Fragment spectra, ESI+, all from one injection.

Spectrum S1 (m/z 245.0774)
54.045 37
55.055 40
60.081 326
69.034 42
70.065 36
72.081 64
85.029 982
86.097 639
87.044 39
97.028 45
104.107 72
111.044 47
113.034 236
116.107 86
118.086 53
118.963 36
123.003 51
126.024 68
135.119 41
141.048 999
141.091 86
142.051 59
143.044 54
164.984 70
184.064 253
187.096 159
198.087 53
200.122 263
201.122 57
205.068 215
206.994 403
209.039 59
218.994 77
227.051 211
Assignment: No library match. No confident formula. Small ions: 143.044 C5H7N2O3+, 118.086 C5H12NO2+, 113.034 C4H5N2O2+, 86.097 C5H12N+, 85.029 C4H5O2+, 72.081 C4H10N+, 60.081 C3H10N+. Observed at 1.8 min.

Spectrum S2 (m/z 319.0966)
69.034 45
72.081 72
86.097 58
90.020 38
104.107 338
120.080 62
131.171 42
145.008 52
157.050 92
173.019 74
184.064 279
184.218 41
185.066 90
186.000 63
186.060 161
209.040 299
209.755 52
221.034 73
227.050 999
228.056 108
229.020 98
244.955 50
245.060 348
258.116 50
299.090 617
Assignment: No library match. No confident formula. Neutral losses: HF to 299.090. Small ions: 120.080 C8H10N+, 104.107 C5H14NO+, 86.097 C5H12N+, 72.081 C4H10N+. Observed at 1.8 min.

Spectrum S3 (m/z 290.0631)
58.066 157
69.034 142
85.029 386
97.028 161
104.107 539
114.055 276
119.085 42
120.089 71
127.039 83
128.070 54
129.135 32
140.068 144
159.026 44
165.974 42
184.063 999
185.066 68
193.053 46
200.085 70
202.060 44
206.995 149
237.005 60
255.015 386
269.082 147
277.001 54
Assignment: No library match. No confident formula. Small ions: 114.055 C5H8NO2+, 104.107 C5H14NO+, 85.029 C4H5O2+, 69.034 C4H5O+, 58.066 C3H8N+. Observed at 1.8 min.

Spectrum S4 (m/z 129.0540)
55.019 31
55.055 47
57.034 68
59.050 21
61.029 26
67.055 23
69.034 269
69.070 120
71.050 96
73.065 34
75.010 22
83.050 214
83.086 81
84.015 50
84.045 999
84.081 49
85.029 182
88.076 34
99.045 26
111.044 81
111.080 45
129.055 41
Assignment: Composition C6H9O3+; not identified further. May be an in-source fragment. Some main peaks are unassigned, so the spectrum may be mixed. Observed at 1.8 min.

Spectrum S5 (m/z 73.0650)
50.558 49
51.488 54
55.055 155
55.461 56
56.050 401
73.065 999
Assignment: Composition C4H9O+; not identified further. May be an in-source fragment. Observed at 1.8 min.

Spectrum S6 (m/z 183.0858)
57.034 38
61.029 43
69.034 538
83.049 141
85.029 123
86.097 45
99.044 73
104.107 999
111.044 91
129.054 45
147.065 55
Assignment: Likely Mannitol, OCC(O)C(O)C(O)C(O)CO or a close isomer (C6H14O6, [M+H]+). Some main peaks are unassigned, so the spectrum may be mixed. Observed at 1.8 min.

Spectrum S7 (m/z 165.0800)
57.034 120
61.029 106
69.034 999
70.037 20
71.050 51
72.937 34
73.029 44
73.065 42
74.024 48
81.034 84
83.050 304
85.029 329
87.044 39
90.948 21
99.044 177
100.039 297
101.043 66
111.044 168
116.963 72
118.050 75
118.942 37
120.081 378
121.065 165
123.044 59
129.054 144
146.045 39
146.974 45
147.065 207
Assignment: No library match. No confident formula. Small ions: 123.044 C7H7O2+, 120.081 C8H10N+, 100.039 C4H6NO2+, 71.050 C4H7O+, 57.034 C3H5O+. Observed at 1.8 min.

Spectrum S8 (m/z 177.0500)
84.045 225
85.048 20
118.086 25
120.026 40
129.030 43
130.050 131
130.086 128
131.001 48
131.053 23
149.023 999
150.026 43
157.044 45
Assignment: Best ion formula, uncertain: C5H9N2O5+. Some main peaks are unassigned, so the spectrum may be mixed. Observed at 1.8 min.

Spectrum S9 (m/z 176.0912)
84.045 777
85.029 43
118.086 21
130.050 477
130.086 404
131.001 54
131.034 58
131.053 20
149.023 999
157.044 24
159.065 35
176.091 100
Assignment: Composition C7H14NO4+; not identified further. (p = 1.00). Observed at 1.8 min.
Annotated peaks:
84.045 C4H6NO+ (C3H8O3 lost)
85.029 C4H5O2+ (C3H9NO2 lost)
130.050 C5H8NO3+ (C2H6O lost)
130.086 C6H12NO2+ (CH2O2 lost)
131.034 C5H7O4+ (C2H7N lost)
176.091 C7H14NO4+ precursor

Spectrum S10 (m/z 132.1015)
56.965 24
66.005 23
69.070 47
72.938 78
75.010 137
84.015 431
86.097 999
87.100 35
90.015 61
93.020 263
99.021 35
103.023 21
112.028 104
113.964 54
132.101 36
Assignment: Likely formula C6H13NO2 ([M+H]+, ion C6H14NO2+). Class: Carboxylic acids and derivatives. (p = 0.90). Observed at 1.8 min.
Structure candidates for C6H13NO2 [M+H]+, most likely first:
Leucine, CC(C)CC(N)C(=O)O: 19%
Norleucine, CCCCC(N)C(=O)O: 5%
Isoleucine, CCC(C)C(N)C(=O)O: 4%
none of these: 72%
Annotated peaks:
69.070 C5H9+ (CH5NO2 lost)
86.097 C5H12N+ (CH2O2 lost)
132.101 C6H14NO2+ precursor

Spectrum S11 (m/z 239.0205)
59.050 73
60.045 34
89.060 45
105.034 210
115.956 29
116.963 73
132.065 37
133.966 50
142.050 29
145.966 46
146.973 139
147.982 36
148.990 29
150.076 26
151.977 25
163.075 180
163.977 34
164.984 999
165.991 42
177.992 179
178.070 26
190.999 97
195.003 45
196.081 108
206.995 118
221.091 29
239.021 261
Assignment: Likely iron adduct ion: FeC6H15O6+. (p = 0.79). Observed at 1.8 min.

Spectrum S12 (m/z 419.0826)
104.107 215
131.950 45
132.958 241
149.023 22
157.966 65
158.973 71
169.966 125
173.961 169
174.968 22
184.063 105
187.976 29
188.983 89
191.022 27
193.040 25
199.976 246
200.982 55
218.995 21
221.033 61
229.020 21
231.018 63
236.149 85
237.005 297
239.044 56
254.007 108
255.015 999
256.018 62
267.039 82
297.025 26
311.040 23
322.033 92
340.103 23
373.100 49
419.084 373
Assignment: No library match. Ranked ion formulas (unconfirmed): C12H20N4NaO9S+ 0.21. Small ions: 104.107 C5H14NO+. Observed at 1.8 min.

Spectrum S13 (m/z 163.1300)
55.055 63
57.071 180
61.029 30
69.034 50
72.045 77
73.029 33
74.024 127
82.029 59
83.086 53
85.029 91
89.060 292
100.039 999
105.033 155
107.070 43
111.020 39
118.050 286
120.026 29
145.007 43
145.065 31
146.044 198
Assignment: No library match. No confident formula. Small ions: 89.060 C4H9O2+. Observed at 1.8 min.

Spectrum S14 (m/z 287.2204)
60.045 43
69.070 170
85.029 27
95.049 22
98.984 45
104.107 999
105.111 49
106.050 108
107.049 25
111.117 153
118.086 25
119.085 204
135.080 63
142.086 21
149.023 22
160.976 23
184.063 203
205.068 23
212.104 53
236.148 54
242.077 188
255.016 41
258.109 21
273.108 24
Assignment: Composition C16H31O4+; not identified further. A better scan would help confirm this. Some main peaks are unassigned, so the spectrum may be mixed. Observed at 1.8 min.

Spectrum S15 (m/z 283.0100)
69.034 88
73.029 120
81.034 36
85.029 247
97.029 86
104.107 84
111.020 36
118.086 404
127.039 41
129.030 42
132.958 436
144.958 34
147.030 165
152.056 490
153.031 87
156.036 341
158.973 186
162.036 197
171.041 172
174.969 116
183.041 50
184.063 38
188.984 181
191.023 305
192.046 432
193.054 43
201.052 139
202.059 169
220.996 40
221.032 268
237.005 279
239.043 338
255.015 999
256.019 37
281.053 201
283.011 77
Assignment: Likely metal adduct ion. (p = 0.58). Observed at 1.9 min.

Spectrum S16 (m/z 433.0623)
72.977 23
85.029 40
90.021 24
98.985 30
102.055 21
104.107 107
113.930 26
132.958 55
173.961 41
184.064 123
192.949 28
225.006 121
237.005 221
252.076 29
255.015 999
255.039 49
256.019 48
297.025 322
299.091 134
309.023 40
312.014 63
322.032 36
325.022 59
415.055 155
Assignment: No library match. Ranked ion formulas (unconfirmed): C18H17N4O5S2+ 0.25. Neutral losses: H2O to 415.055. Small ions: 104.107 C5H14NO+. Observed at 1.9 min.

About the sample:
The study covers: Bacteria, Fungi
Mass spectrometer: Q Exactive Plus
Study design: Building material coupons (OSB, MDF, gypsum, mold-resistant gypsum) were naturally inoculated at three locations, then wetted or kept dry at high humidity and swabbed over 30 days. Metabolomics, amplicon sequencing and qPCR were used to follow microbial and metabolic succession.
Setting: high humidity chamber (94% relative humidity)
Material: building material coupon swab
Title: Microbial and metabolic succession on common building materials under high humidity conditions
